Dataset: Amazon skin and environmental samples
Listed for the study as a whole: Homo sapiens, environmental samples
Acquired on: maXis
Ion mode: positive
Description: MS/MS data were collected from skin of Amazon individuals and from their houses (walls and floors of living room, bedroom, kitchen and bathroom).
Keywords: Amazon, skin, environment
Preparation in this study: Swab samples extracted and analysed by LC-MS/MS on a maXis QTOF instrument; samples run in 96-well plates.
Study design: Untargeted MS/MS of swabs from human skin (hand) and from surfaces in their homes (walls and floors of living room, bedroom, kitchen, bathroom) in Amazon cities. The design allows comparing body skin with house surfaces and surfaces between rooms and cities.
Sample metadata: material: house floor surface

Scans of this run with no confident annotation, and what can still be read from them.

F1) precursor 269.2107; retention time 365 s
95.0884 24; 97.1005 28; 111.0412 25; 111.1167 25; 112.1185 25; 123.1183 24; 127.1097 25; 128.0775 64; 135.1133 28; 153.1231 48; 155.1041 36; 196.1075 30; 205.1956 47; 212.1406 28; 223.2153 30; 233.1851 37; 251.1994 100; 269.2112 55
Best ion formula, uncertain: C16H29O3+. Much of the strong signal is not assigned to this ion.

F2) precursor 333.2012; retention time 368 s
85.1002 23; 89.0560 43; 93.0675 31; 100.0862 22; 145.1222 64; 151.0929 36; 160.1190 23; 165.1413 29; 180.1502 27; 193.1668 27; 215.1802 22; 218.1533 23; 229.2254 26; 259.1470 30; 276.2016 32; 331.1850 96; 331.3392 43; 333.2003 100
Low-mass fragments fit 100.0862 C4H10N3+, 85.1002 C6H13+.

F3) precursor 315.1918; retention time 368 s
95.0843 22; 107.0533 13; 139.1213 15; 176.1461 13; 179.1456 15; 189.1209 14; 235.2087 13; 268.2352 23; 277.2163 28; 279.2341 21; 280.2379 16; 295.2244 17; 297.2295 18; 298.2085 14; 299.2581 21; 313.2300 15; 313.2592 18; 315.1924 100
Best ion formula, uncertain: C18H28NaO3+. This ion alone may not settle the call. Much of the strong signal is not assigned to this ion.

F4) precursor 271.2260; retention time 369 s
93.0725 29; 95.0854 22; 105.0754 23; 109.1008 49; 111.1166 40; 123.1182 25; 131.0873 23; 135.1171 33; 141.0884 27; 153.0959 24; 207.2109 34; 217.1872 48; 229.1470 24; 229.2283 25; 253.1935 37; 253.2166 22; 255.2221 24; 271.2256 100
Ion formula C16H31O3+; adduct and structure open. This scan alone may not settle the call. Much of the strong signal is not assigned to this ion.

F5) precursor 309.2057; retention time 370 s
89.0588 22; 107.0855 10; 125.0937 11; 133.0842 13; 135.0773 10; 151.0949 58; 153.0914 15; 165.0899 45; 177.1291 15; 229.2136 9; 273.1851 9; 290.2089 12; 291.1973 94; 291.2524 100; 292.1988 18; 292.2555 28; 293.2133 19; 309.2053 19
Ion formula C18H29O4+; adduct and structure open. This scan alone may not settle the call. Much of the strong signal is not assigned to this ion.

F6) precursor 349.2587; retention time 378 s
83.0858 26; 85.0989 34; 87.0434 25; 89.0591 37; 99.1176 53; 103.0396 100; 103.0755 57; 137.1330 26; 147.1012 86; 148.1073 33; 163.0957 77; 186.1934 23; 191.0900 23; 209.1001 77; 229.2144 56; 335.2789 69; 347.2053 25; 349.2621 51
Low-mass fragments fit 137.1330 C10H17+, 103.0396 C4H7O3+, 99.1176 C7H15+, 89.0591 C4H9O2+, 87.0434 C4H7O2+, 83.0858 C6H11+. Possible markers: 89.0591 (polyethylene glycol unit).

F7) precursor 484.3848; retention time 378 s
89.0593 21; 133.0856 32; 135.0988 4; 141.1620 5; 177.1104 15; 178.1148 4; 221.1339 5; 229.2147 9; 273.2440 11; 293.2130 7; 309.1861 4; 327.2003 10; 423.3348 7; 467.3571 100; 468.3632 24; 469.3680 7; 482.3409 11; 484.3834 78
Best ion formula, uncertain: C24H54NO8+. This ion alone may not settle the call. Confidence 0.89.
Peak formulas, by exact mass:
484.3834 = precursor
467.3571 = C24H51O8+ loss of NH3
327.2003 = C14H31O8+
133.0856 = C6H13O3+
89.0593 = C4H9O2+

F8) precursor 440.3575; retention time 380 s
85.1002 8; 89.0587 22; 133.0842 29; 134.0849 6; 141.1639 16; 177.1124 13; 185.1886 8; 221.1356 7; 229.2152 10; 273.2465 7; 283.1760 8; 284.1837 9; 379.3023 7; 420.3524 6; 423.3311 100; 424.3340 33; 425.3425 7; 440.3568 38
Mass differences fit NH3 to 423.3311. Low-mass fragments fit 141.1639 C10H21+, 89.0587 C4H9O2+, 85.1002 C6H13+. Possible markers: 89.0587 (polyethylene glycol unit).

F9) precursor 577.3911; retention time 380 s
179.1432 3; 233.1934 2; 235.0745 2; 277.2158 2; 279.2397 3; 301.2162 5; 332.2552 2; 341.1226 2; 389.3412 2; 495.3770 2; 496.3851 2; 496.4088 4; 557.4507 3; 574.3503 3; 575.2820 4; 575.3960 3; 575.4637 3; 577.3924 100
Best ion formula, uncertain: C28H58NaO10+. This ion alone may not settle the call.

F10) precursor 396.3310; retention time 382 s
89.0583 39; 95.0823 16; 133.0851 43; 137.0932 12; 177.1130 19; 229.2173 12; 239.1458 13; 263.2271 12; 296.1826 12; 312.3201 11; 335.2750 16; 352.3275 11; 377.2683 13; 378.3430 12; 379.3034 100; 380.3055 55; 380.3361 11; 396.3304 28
Best ion formula, uncertain: C20H46NO6+. This scan alone may not settle the call.

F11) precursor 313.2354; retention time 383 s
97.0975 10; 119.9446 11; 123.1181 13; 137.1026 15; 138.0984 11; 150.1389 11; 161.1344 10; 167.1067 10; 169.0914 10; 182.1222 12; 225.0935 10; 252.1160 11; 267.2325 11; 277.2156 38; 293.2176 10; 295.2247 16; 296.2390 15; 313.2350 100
Best ion formula, uncertain: C18H33O4+. This scan alone may not settle the call.

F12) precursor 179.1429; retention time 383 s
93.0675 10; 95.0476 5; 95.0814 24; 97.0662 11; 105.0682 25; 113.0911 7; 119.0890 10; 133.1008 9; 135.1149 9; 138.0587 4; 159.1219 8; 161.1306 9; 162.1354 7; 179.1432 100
Ion formula C12H19O+; adduct and structure open. This scan alone may not settle the call.

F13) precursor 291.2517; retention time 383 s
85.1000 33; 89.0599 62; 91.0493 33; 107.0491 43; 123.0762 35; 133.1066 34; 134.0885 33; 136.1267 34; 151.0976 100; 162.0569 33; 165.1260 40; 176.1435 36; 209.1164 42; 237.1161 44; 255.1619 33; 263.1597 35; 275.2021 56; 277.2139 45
Best ion formula, uncertain: C16H35O4+. This scan alone may not settle the call. Much of the strong signal is not assigned to this ion.

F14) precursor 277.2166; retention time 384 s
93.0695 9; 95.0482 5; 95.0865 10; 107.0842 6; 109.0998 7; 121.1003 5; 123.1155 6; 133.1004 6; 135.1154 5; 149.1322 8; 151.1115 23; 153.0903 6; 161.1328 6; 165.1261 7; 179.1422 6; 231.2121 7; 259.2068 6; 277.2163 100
A weak lead: FA 18:3;O, C18H30O3, [M+H-H2O]+. Confidence 0.55.
Peak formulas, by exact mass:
277.2163 = precursor
259.2068 = C18H27O+ loss of H2O
231.2121 = C17H27+ loss of CH2O2
179.1422 = C12H19O+ loss of C6H10O
161.1328 = C12H17+
153.0903 = C9H13O2+
151.1115 = C10H15O+
149.1322 = C11H17+
133.1004 = C10H13+
121.1003 = C9H13+
95.0865 = C7H11+
95.0482 = C6H7O+
93.0695 = C7H9+

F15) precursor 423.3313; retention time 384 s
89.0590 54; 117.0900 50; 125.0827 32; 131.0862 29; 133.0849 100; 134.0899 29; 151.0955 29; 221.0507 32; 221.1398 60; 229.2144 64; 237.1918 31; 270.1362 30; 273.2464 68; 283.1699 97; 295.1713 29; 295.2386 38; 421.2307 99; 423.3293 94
Best ion formula, uncertain: C22H47O7+. Much of the strong signal is not assigned to this ion.
